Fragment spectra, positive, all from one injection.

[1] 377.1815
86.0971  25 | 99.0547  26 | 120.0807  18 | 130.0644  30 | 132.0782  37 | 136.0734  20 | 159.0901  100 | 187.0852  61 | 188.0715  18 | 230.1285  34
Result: By mass alone: 159.0901 C10H11N2+, 130.0644 C9H8N+, 99.0547 C4H7N2O+. Commonly read as 159.0901 (tryptophan immonium), 130.0644 (indole methylene), though other structures fit. Elutes at 110 s.

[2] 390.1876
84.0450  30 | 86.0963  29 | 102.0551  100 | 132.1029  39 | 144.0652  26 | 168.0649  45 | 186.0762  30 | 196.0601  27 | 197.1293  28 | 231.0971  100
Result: Likely formula C16H27N3O8 ([M+H]+, ion C16H28N3O8+). Elutes at 107 s.
Annotated peaks: 86.0963: C5H12N+ | 102.0551: C4H8NO2+ | 144.0652: C6H10NO3+ | 168.0649: C8H10NO3+ | 196.0601: C9H10NO4+ loss of C7H18N2O4 | 231.0971: C9H15N2O5+ loss of C7H13NO3

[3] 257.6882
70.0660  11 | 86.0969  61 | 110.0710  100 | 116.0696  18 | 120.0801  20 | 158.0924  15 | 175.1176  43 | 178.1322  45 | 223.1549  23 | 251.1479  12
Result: Unassigned. Elutes at 203 s.

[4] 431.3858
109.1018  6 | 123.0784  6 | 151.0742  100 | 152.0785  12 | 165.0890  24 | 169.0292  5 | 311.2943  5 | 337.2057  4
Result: Best ion formula, uncertain: C29H51O2+. Elutes at 466 s.
Annotated peaks: 151.0742: C9H11O2+

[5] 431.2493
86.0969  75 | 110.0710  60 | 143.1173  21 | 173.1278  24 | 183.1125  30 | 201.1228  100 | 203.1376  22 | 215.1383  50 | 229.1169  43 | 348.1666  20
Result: Likely formula C19H34N4O7 ([M+H]+, ion C19H35N4O7+). Elutes at 180 s.
Annotated peaks: 86.0969: C5H12N+ | 110.0710: C5H8N3+ | 143.1173: C7H15N2O+ | 173.1278: C8H17N2O2+ | 183.1125: C9H15N2O2+ | 201.1228: C9H17N2O3+ | 203.1376: C9H19N2O3+ | 215.1383: C10H19N2O3+ | 229.1169: C10H17N2O4+ | 348.1666: C18H24N2O5+•

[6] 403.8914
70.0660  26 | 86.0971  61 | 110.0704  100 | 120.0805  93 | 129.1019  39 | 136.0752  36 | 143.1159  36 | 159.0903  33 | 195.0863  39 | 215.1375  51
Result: By mass alone: 159.0903 C10H11N2+, 136.0752 C8H10NO+, 110.0704 C5H8N3+. Commonly read as 159.0903 (tryptophan immonium), 136.0752 (tyrosine immonium), 110.0704 (histidine immonium), though other structures fit. Elutes at 223 s.

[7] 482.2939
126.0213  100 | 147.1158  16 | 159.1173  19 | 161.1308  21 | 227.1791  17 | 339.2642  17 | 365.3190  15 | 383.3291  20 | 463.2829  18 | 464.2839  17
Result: Losses from the precursor: H2O to 464.2839. Elutes at 327 s.

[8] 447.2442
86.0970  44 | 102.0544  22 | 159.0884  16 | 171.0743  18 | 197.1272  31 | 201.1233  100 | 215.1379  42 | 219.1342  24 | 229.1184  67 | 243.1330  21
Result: By mass alone: 102.0544 C4H8NO2+. Elutes at 92 s.

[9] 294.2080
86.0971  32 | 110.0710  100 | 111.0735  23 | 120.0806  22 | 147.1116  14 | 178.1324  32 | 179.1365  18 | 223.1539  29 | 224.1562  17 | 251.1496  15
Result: Not annotated. Elutes at 197 s.

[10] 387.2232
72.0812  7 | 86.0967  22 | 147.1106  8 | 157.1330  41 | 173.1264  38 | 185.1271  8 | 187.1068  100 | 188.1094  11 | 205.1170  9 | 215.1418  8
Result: Best ion formula, uncertain: C17H31N4O6+. Another ion of the same compound would help confirm this. Elutes at 97 s.
Annotated peaks: 72.0812: C4H10N+ | 86.0967: C5H12N+ | 157.1330: C8H17N2O+ | 185.1271: C9H17N2O2+ | 187.1068: C8H15N2O3+ | 205.1170: C8H17N2O4+ loss of C9H14N2O2 | 215.1418: C15H19O+ loss of C2H12N4O5

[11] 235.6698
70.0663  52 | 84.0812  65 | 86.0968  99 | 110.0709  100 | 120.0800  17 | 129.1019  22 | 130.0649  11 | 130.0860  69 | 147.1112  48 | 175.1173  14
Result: No annotation. Elutes at 171 s.

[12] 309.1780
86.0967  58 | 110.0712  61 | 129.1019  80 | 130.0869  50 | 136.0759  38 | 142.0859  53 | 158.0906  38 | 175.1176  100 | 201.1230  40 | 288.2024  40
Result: By mass alone: 142.0859 C7H12NO2+. Elutes at 161 s.

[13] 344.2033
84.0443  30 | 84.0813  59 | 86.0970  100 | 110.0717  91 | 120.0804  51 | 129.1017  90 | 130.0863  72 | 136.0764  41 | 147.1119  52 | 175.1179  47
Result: By mass alone: 84.0443 C4H6NO+. Commonly read as 84.0443 (glutamate or glutamine fragment), though other structures fit. Elutes at 166 s.

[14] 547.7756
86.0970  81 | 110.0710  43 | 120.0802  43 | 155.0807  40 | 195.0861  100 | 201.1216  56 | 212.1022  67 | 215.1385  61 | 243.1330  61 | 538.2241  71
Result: By mass alone: 155.0807 C7H11N2O2+. Elutes at 214 s.

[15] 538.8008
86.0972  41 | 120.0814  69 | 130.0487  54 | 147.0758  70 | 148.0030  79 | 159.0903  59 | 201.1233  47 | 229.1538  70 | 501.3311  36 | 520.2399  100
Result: By mass alone: 159.0903 C10H11N2+, 147.0758 C5H11N2O3+, 130.0487 C5H8NO3+. Commonly read as 159.0903 (tryptophan immonium), though other structures fit. Elutes at 249 s.

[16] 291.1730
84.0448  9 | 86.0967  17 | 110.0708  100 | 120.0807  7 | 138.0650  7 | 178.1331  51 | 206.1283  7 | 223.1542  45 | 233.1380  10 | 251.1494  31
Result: Unassigned. Elutes at 198 s.

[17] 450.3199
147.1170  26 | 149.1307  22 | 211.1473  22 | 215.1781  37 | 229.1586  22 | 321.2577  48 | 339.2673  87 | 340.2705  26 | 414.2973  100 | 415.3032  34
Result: Likely Glycoursodeoxycholic acid, CC(CCC(=O)NCC(=O)O)C1CCC2C3C(O)CC4CC(O)CCC4(C)C3CCC12C (C26H43NO5, [M+H]+). Elutes at 325 s.
Annotated peaks: 149.1307: C11H17+ | 211.1473: C16H19+ | 215.1781: C16H23+ | 339.2673: C24H35O+ loss of C2H9NO4 | 414.2973: C26H40NO3+ loss of 2 H2O
Ranked candidates for C26H43NO5 [M+H]+: Glycoursodeoxycholic acid, CC(CCC(=O)NCC(=O)O)C1CCC2C3C(O)CC4CC(O)CCC4(C)C3CCC12C, p=81% | glycodeoxycholic acid, CC(CCC(=O)NCC(=O)O)C1CCC2C3CCC4CC(O)CCC4(C)C3CC(O)C12C, p=3% | other, p=16%

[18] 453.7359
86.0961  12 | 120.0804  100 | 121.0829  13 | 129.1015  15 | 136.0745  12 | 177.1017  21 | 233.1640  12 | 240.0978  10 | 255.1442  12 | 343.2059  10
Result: By mass alone: 86.0961 C5H12N+. Elutes at 167 s.

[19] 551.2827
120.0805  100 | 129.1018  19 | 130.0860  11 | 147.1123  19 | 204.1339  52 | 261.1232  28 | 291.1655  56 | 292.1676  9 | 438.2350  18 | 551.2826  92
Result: By mass alone: 130.0860 C6H12NO2+. Elutes at 126 s.

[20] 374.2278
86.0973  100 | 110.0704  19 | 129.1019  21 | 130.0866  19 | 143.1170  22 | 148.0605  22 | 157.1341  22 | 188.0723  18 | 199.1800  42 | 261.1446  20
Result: Likely formula C17H31N3O6 ([M+H]+, ion C17H32N3O6+). A better scan would help confirm this. Elutes at 137 s.
Annotated peaks: 110.0704: C5H8N3+ | 143.1170: C7H15N2O+ | 148.0605: C5H10NO4+ | 199.1800: C11H23N2O+ loss of C6H9NO5 | 261.1446: C14H19N3O2+•

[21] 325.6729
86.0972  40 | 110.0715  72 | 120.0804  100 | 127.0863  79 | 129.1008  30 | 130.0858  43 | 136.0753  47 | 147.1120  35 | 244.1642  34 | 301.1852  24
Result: Unassigned. Elutes at 193 s.

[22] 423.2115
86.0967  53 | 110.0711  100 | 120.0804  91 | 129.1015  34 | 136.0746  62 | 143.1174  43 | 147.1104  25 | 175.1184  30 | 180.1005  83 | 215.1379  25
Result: By mass alone: 143.1174 C7H15N2O+. Elutes at 223 s.

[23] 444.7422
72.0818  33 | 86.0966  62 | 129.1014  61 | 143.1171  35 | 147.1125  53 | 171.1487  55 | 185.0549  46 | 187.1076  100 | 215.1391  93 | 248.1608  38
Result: By mass alone: 171.1487 C9H19N2O+, 143.1171 C7H15N2O+, 86.0966 C5H12N+. Commonly read as 86.0966 (leucine or isoleucine immonium), though other structures fit. Elutes at 150 s.

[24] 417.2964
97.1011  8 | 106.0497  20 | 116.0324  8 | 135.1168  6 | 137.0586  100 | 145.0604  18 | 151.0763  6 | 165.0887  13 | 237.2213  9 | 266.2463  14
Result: By mass alone: 145.0604 C5H9N2O3+, 106.0497 C3H8NO3+, 97.1011 C7H13+. Elutes at 374 s.

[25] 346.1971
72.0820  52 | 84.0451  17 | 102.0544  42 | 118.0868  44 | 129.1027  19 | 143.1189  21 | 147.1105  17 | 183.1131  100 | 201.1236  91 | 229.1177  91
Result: Ion formula C15H28N3O6+; adduct and structure open. A better scan would help confirm this. Elutes at 94 s.

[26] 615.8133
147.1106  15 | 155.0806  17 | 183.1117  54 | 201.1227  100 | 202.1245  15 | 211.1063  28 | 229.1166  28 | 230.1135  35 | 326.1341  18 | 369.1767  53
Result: By mass alone: 155.0806 C7H11N2O2+. Elutes at 190 s.

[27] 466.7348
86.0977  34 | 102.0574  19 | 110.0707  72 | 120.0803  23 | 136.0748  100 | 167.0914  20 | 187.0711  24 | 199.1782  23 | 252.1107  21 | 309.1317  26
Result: By mass alone: 136.0748 C8H10NO+, 110.0707 C5H8N3+. Commonly read as 136.0748 (tyrosine immonium), 110.0707 (histidine immonium), though other structures fit. Elutes at 136 s.

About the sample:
Sample origin: Mus musculus
Mass spectrometer: impact
Method: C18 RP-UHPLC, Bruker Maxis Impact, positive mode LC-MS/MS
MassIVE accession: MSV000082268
